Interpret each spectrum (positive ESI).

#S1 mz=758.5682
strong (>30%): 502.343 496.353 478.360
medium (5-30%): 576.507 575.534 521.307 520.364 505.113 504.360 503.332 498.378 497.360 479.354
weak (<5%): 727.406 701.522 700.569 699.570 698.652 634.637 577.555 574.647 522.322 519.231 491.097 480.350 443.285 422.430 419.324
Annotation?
Best ion formula, uncertain: C42H81NO8P+. This scan alone may not settle the call. RT = 11.9 min.
Assigned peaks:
  m/z 496.353 C28H51NO4P+
  m/z 497.360 C25H54O7P+
  m/z 522.322 C25H49NO8P+
  m/z 576.507 C33H71NO4P+
  m/z 577.555 C38H73O3+

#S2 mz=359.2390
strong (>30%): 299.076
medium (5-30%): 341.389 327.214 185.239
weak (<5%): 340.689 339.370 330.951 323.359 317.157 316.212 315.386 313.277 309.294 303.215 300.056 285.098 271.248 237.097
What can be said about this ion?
Reads as siloxane background ion. This scan alone may not settle the call. RT = 11.9 min

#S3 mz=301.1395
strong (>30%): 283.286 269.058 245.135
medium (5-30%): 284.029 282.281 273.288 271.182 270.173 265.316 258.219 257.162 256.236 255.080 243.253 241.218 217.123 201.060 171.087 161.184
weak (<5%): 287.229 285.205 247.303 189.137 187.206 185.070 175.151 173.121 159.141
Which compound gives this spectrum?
Ion formula C16H22NaO4+; adduct and structure open. Another ion of the same compound would help confirm this. Some main peaks are unassigned, so the spectrum may be mixed. RT = 12.0 min

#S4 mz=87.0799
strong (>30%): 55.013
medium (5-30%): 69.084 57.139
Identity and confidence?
Best ion formula, uncertain: C5H11O+. This scan alone may not settle the call. Some main peaks are unassigned, so the spectrum may be mixed. RT = 12.1 min

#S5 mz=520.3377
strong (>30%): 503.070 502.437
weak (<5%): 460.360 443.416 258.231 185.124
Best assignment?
Best ion formula, uncertain: C26H51NO7P+. This scan alone may not settle the call. Some main peaks are unassigned, so the spectrum may be mixed. RT = 12.1 min

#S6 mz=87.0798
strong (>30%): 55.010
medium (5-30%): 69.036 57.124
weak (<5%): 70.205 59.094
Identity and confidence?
Best ion formula, uncertain: C5H11O+. This scan alone may not settle the call. Some main peaks are unassigned, so the spectrum may be mixed. RT = 12.1 min

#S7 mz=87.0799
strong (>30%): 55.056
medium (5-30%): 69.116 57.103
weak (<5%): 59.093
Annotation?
Best ion formula, uncertain: C5H11O+. This scan alone may not settle the call. Some main peaks are unassigned, so the spectrum may be mixed. RT = 12.5 min

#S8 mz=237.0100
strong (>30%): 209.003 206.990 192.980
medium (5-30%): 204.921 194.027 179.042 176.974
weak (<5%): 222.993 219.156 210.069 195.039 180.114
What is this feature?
Reads as inorganic or metal-containing ion. RT = 12.6 min

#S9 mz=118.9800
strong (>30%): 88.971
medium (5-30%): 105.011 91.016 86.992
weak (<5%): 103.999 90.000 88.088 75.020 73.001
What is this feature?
Reads as inorganic or metal-containing ion. This scan alone may not settle the call. RT = 12.6 min

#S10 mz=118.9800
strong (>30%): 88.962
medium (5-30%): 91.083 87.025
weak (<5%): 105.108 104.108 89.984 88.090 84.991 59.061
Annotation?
Reads as inorganic or metal-containing ion. This scan alone may not settle the call. RT = 13.0 min

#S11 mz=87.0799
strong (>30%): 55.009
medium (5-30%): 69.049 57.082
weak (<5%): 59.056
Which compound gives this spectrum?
Best ion formula, uncertain: C5H11O+. This scan alone may not settle the call. Some main peaks are unassigned, so the spectrum may be mixed. RT = 13.0 min

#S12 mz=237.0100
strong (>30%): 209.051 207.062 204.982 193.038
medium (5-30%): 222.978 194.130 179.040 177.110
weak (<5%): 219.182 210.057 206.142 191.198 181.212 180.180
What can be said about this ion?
Reads as inorganic or metal-containing ion. This scan alone may not settle the call. RT = 13.1 min

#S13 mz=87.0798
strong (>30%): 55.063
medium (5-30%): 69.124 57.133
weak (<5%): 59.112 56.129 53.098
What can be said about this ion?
Best ion formula, uncertain: C5H11O+. This scan alone may not settle the call. Some main peaks are unassigned, so the spectrum may be mixed. RT = 13.1 min

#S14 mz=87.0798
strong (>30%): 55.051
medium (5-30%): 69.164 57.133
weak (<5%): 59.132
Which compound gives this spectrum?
Best ion formula, uncertain: C5H11O+. This scan alone may not settle the call. Some main peaks are unassigned, so the spectrum may be mixed. RT = 13.2 min

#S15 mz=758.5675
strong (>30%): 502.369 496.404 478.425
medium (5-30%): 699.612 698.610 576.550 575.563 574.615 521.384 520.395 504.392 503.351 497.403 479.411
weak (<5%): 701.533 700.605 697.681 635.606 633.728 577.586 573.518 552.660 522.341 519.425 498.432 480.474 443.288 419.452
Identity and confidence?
Best ion formula, uncertain: C42H81NO8P+. This scan alone may not settle the call. RT = 13.2 min.
Assigned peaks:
  m/z 478.425 C30H56NO3+
  m/z 479.411 C30H55O4+
  m/z 503.351 C27H52O6P+

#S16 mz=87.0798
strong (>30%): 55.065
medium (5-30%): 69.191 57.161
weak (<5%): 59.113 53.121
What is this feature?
Best ion formula, uncertain: C5H11O+. This scan alone may not settle the call. Some main peaks are unassigned, so the spectrum may be mixed. RT = 13.2 min

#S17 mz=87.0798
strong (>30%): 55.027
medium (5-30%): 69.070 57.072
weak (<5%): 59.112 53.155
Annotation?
Ion formula C5H11O+; adduct and structure open. This scan alone may not settle the call. Some main peaks are unassigned, so the spectrum may be mixed. RT = 13.3 min

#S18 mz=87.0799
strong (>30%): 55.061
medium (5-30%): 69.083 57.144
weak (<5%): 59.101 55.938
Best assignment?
Best ion formula, uncertain: C5H11O+. This scan alone may not settle the call. Some main peaks are unassigned, so the spectrum may be mixed. RT = 13.3 min

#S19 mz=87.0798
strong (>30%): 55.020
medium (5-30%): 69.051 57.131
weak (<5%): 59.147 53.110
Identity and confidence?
Best ion formula, uncertain: C5H11O+. This scan alone may not settle the call. Some main peaks are unassigned, so the spectrum may be mixed. RT = 13.4 min

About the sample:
Organism: Homo sapiens
Instrument: LTQ Orbitrap Velos (Thermo Scientific)
Study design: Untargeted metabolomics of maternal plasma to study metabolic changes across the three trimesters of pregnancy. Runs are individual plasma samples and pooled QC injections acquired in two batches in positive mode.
This injection: material: maternal plasma
Project: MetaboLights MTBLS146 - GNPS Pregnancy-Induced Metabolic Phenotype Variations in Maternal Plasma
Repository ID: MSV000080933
